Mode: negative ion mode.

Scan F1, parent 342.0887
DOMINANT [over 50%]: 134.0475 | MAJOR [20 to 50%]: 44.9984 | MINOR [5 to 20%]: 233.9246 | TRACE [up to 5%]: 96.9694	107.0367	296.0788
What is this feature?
Best ion formula, uncertain: C12H16N5O5S-.
Possible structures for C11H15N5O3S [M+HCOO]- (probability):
- 5'-methylthioadenosine, CSCC1OC(n2cnc3c(N)ncnc32)C(O)C1O (0.30)
- not listed (0.70)
Annotated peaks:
- 44.9984 CHO2-
- 134.0475 C5H4N5-
